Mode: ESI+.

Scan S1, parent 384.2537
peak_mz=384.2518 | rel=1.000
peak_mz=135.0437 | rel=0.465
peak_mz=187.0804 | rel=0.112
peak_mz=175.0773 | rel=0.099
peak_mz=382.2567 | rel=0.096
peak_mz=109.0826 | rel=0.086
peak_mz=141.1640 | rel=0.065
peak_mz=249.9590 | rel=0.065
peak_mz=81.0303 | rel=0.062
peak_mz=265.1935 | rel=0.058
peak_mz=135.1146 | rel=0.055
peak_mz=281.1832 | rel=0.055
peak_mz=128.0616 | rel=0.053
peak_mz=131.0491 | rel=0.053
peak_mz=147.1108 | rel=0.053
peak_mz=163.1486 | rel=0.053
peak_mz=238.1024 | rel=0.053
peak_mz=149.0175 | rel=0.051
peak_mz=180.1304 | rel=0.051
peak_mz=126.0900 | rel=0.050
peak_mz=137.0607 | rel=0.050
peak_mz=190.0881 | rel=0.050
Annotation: [M+H]+ of C24H33NO3; a weak lead is guineensine, CC(C)CNC(=O)C=CC=CCCCCCCC=Cc1ccc2c(c1)OCO2 or something close to it. Observed at 404 s.

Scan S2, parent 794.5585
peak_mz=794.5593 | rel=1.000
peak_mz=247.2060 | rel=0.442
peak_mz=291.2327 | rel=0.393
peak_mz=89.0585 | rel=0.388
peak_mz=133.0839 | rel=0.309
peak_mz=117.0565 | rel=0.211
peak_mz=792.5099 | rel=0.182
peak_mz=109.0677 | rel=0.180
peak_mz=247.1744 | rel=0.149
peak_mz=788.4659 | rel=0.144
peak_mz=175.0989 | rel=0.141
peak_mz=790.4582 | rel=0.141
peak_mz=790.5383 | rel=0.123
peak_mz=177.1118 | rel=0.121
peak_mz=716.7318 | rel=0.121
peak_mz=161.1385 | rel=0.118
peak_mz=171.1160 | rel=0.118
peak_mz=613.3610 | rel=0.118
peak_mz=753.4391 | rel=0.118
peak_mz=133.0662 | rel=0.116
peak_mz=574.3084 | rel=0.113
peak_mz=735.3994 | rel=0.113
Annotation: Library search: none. No formula scored well. By mass alone: 171.1160 C13H15+, 161.1385 C6H17N4O+. Observed at 404 s.

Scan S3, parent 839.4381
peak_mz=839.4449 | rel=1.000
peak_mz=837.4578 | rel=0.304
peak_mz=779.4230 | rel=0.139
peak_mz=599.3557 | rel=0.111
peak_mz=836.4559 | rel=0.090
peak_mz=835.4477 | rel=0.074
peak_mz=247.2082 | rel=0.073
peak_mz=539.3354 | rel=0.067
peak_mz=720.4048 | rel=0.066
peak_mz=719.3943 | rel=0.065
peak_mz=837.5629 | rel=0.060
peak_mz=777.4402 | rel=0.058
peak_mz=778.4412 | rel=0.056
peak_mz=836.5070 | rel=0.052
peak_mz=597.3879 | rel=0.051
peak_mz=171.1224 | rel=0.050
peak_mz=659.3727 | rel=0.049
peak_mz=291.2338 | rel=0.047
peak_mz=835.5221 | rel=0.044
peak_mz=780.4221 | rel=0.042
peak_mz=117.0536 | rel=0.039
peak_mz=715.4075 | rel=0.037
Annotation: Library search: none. No formula scored well. Precursor loses C6H12O6 to 659.3727. By mass alone: 117.0536 C5H9O3+. Observed at 405 s.

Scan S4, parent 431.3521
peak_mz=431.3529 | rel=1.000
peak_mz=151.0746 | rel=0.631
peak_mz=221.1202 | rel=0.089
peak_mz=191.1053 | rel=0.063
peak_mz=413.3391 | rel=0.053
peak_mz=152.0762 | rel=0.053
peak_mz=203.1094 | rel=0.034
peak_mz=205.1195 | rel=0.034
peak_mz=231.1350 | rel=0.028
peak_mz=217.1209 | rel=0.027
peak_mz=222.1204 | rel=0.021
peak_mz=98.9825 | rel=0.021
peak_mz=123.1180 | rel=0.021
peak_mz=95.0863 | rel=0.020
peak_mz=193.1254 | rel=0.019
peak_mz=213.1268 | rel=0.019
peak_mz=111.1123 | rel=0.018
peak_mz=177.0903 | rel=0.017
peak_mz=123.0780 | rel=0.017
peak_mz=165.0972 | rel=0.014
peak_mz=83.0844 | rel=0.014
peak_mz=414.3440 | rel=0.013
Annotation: Ion formula C28H47O3+; adduct and structure open. This scan alone may not settle the call. (p = 0.91). Observed at 406 s.
Assigned peaks: 151.0746 C9H11O2+; 191.1053 C12H15O2+; 217.1209 C14H17O2+; 413.3391 C28H45O2+ (H2O lost); 431.3529 C28H47O3+ (precursor)

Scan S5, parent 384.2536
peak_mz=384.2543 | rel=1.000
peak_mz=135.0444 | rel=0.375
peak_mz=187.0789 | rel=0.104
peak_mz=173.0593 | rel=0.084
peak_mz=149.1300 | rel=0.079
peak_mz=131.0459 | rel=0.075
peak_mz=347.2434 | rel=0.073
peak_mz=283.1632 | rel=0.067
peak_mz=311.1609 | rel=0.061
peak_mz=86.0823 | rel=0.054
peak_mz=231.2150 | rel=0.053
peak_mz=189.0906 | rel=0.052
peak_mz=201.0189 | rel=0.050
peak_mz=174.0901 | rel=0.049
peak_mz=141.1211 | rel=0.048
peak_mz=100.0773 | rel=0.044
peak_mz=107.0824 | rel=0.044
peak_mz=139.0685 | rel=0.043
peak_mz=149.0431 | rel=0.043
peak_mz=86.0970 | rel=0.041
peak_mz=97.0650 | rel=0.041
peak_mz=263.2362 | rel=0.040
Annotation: [M+H]+ of C24H33NO3; a weak lead is guineensine, CC(C)CNC(=O)C=CC=CCCCCCCC=Cc1ccc2c(c1)OCO2 or something close to it. Observed at 406 s.

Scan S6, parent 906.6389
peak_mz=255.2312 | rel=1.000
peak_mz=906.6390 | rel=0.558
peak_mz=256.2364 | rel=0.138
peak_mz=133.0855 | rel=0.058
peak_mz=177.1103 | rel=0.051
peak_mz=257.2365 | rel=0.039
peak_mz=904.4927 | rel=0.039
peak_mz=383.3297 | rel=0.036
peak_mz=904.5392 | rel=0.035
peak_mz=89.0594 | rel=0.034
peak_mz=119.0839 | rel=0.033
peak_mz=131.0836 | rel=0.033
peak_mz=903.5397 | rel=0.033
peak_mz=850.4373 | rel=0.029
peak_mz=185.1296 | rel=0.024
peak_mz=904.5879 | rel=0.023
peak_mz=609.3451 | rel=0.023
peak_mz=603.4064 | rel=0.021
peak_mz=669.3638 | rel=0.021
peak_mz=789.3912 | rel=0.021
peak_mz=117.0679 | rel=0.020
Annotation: Best ion formula, uncertain: C44H92NO17+. This ion alone may not settle the call. (p = 0.74). Observed at 407 s.
Assigned peaks: 133.0855 C6H13O3+; 255.2312 C16H31O2+; 906.6390 C44H92NO17+ (precursor)

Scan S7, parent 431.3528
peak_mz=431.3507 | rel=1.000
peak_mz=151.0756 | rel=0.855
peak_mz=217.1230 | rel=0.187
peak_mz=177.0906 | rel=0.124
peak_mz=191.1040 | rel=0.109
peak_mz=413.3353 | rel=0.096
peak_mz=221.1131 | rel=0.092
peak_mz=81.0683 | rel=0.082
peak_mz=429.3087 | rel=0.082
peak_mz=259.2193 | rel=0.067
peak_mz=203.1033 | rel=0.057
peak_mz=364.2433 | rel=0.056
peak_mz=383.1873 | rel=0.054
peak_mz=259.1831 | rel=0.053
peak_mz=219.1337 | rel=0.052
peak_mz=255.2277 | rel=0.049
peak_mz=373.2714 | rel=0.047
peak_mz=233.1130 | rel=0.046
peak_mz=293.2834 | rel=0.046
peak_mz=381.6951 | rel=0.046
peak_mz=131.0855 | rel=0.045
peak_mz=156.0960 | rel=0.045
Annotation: Best ion formula, uncertain: C28H47O3+. (p = 0.85). Observed at 407 s.
Assigned peaks: 131.0855 C10H11+; 151.0756 C9H11O2+; 177.0906 C11H13O2+; 217.1230 C14H17O2+; 293.2834 C20H37O+ (C8H10O2 lost); 373.2714 C24H37O3+ (C4H10 lost); 431.3507 C28H47O3+ (precursor)

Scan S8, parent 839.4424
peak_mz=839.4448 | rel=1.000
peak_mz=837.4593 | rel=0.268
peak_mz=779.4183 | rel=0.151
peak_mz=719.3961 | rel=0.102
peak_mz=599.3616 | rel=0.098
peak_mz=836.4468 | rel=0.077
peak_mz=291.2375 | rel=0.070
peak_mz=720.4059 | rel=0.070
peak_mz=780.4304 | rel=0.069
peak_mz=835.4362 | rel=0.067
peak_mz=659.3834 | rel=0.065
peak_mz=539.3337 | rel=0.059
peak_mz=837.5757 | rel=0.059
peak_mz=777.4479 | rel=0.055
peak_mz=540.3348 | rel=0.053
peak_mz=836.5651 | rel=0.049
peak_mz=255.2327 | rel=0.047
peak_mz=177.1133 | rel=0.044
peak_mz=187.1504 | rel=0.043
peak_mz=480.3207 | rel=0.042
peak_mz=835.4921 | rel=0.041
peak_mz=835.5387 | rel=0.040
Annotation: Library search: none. No formula scored well. Precursor loses C2H4O2 to 779.4183. Observed at 407 s.

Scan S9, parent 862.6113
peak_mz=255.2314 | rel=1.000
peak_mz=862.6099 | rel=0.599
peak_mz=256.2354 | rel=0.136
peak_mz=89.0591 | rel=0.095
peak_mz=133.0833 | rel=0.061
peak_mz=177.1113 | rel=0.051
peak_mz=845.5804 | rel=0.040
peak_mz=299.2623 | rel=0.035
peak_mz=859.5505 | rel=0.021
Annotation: [M+NH4]+ of C42H84O16; probably CCCCCCCCCCCCCC(=O)OCCOCCOCCOCCOCCOCCOCCOCCOCCOCCOCCOCCOCCOCCO or a near isomer. (p = 0.77). Observed at 407 s.
Possible structures for C42H84O16 [M+NH4]+ (probability): CCCCCCCCCCCCCC(=O)OCCOCCOCCOCCOCCOCCOCCOCCOCCOCCOCCOCCOCCOCCO 0.77; none of these 0.23
Assigned peaks: 89.0591 C4H9O2+; 177.1113 C8H17O4+; 255.2314 C16H31O2+; 862.6099 C42H88NO16+ (precursor)

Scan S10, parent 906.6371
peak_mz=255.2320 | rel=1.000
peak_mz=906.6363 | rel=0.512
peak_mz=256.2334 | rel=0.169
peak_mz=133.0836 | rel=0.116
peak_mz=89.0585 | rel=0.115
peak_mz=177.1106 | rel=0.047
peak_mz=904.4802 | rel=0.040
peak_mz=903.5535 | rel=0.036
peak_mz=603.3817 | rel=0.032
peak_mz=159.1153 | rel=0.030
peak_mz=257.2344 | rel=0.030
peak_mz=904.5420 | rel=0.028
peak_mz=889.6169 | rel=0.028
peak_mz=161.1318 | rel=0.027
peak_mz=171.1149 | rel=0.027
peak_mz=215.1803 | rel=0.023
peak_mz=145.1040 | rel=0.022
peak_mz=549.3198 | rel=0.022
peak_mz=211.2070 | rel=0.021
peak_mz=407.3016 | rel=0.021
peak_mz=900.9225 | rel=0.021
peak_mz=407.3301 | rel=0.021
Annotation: Best ion formula, uncertain: C44H92NO17+. This ion alone may not settle the call. (p = 0.69). Observed at 408 s.
Assigned peaks: 255.2320 C16H31O2+; 906.6363 C44H92NO17+ (precursor)

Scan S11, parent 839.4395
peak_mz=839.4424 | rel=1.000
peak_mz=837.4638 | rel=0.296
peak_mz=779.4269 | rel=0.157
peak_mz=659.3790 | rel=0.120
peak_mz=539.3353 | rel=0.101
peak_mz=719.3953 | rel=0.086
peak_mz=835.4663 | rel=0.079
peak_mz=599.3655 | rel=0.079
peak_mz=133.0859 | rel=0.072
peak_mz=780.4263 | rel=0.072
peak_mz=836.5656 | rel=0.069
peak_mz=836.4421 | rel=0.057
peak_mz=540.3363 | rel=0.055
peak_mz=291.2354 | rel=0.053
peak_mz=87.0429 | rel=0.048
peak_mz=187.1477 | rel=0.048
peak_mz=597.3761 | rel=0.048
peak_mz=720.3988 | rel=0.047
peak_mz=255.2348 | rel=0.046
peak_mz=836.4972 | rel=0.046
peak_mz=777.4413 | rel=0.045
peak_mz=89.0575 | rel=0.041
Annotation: Best ion formula, uncertain: C41H68NaO16+. This scan alone may not settle the call. Observed at 408 s.

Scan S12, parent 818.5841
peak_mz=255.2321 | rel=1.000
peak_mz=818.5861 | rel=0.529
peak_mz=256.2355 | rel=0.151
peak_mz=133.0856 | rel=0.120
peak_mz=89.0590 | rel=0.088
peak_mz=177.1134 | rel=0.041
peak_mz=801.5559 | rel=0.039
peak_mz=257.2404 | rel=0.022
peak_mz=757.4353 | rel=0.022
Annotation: [M+NH4]+ of C40H80O15; probably CCCCCCCCCCCCCC(=O)OCCOCCOCCOCCOCCOCCOCCOCCOCCOCCOCCOCCOCCO or a near isomer. Likely class: Fatty Acyls. (p = 0.78). Observed at 408 s.
Possible structures for C40H80O15 [M+NH4]+ (probability): CCCCCCCCCCCCCC(=O)OCCOCCOCCOCCOCCOCCOCCOCCOCCOCCOCCOCCOCCO 0.78; none of these 0.22
Assigned peaks: 89.0590 C4H9O2+; 133.0856 C6H13O3+; 255.2321 C16H31O2+; 818.5861 C40H84NO15+ (precursor)

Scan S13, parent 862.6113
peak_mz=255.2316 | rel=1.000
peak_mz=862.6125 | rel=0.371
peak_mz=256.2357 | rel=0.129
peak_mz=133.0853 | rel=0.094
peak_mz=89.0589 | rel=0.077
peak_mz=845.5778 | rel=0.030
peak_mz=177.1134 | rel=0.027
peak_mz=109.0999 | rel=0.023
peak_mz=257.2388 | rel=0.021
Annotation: [M+NH4]+ of C42H84O16; probably CCCCCCCCCCCCCC(=O)OCCOCCOCCOCCOCCOCCOCCOCCOCCOCCOCCOCCOCCOCCO or a near isomer. (p = 0.78). Observed at 408 s.
Possible structures for C42H84O16 [M+NH4]+ (probability): CCCCCCCCCCCCCC(=O)OCCOCCOCCOCCOCCOCCOCCOCCOCCOCCOCCOCCOCCOCCO 0.78; none of these 0.22
Assigned peaks: 89.0589 C4H9O2+; 133.0853 C6H13O3+; 255.2316 C16H31O2+; 862.6125 C42H88NO16+ (precursor)

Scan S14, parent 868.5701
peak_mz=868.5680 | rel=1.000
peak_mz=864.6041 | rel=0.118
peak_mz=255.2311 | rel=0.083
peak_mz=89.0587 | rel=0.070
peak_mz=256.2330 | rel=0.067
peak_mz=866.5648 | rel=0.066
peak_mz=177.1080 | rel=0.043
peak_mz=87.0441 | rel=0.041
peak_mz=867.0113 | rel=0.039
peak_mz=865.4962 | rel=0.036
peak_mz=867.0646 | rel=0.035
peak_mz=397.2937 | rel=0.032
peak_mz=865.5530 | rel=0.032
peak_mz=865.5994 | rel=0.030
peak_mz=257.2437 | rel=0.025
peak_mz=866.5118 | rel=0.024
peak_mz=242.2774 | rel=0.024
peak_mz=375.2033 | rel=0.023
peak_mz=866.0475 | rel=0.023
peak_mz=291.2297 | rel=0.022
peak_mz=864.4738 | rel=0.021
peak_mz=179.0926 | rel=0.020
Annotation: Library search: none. No formula scored well. By mass alone: 89.0587 C4H9O2+, 87.0441 C4H7O2+. Observed at 409 s.

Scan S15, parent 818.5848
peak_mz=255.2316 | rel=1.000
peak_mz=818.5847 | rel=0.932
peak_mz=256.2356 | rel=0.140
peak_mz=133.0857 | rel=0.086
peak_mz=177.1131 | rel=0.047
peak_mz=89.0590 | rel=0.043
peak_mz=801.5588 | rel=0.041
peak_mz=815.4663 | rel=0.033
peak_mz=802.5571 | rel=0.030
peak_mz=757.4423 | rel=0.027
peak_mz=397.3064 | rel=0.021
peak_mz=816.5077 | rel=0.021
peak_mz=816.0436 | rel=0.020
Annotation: [M+NH4]+ of C40H80O15; a weak lead is CCCCCCCCCCCCCC(=O)OCCOCCOCCOCCOCCOCCOCCOCCOCCOCCOCCOCCOCCO or something close to it. This scan alone may not settle the call. (p = 0.64). Observed at 410 s.
Possible structures for C40H80O15 [M+NH4]+ (probability): CCCCCCCCCCCCCC(=O)OCCOCCOCCOCCOCCOCCOCCOCCOCCOCCOCCOCCOCCO 0.64; none of these 0.36
Assigned peaks: 89.0590 C4H9O2+; 133.0857 C6H13O3+; 255.2316 C16H31O2+; 801.5588 C40H81O15+ (NH3 lost); 818.5847 C40H84NO15+ (precursor)

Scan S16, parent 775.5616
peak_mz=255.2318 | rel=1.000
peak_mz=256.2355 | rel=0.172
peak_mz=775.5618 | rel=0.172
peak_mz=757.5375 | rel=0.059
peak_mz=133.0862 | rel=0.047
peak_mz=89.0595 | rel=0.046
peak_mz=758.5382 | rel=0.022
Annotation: Best ion formula, uncertain: C39H81O14+. What was isolated is the M+2 isotope of that ion. (p = 0.66). Observed at 410 s.

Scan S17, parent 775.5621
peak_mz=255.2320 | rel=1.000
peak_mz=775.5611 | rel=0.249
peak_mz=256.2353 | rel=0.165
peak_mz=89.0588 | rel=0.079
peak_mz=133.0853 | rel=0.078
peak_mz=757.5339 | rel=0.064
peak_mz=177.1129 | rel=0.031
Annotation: Best ion formula, uncertain: C39H81O14+. What was isolated is the M+2 isotope of that ion. (p = 0.56). Observed at 411 s.

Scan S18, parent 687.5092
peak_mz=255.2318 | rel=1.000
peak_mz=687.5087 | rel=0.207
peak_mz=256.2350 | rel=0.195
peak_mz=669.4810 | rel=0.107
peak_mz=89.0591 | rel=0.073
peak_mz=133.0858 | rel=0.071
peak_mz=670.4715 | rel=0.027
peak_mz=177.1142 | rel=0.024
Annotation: Best ion formula, uncertain: C35H73O12+. What was isolated is the M+2 isotope of that ion. (p = 0.73). Observed at 411 s.

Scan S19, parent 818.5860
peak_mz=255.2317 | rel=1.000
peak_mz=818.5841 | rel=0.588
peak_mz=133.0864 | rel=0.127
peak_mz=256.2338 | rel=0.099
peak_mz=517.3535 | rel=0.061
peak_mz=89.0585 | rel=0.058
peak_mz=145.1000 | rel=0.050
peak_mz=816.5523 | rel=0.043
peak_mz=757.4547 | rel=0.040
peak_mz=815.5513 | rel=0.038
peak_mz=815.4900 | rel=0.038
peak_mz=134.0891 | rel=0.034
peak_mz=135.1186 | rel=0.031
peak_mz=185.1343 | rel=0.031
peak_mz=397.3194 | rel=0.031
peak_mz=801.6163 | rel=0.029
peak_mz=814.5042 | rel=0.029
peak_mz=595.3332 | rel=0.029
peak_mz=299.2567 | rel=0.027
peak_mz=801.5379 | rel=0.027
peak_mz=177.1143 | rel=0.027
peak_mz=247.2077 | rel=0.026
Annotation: [M+NH4]+ of C40H80O15; probably CCCCCCCCCCCCCC(=O)OCCOCCOCCOCCOCCOCCOCCOCCOCCOCCOCCOCCOCCO or a near isomer. Likely class: Fatty Acyls. (p = 0.73). Observed at 411 s.
Possible structures for C40H80O15 [M+NH4]+ (probability): CCCCCCCCCCCCCC(=O)OCCOCCOCCOCCOCCOCCOCCOCCOCCOCCOCCOCCOCCO 0.73; none of these 0.27
Assigned peaks: 89.0585 C4H9O2+; 133.0864 C6H13O3+; 145.1000 C11H13+; 255.2317 C16H31O2+; 818.5841 C40H84NO15+ (precursor)

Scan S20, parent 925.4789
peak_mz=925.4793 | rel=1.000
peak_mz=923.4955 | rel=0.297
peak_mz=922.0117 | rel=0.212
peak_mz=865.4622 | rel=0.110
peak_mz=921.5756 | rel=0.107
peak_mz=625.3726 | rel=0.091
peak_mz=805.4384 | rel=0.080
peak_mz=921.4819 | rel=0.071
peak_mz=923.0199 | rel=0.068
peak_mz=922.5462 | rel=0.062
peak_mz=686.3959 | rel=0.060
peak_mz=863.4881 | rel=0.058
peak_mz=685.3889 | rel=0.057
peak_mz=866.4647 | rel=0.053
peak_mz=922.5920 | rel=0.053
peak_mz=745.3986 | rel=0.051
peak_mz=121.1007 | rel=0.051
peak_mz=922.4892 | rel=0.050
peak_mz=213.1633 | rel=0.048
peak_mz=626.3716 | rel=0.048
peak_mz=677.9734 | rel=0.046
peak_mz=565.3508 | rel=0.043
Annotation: Best ion formula, uncertain: C45H74NaO18+. This scan alone may not settle the call. Observed at 411 s.

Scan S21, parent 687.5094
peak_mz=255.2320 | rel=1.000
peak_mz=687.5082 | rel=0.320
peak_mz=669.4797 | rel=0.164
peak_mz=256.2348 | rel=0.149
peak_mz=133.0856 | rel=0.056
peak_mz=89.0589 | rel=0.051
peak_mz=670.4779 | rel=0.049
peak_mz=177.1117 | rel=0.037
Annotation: Best ion formula, uncertain: C35H73O12+. What was isolated is the M+2 isotope of that ion. (p = 0.70). Observed at 412 s.

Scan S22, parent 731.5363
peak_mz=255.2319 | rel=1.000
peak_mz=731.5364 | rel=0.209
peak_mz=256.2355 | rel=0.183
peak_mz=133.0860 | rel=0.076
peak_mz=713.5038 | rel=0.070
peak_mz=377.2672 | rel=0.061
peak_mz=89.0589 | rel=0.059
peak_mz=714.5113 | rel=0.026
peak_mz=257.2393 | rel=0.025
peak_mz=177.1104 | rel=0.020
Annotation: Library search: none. No formula scored well. By mass alone: 133.0860 C6H13O3+, 89.0589 C4H9O2+. Observed at 412 s.

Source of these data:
Organism: Homo sapiens
Mass spectrometer: maXis impact HD
Study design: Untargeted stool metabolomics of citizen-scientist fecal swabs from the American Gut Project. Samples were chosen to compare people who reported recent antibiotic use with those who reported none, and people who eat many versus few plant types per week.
Material: stool (fecal swab)
Extract: 90% ethanol-water
Method: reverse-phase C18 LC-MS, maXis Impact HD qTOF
Dataset: American Gut Phase 1 - Metabolomics
Keywords: human, stool, fecal, metabolome
Repository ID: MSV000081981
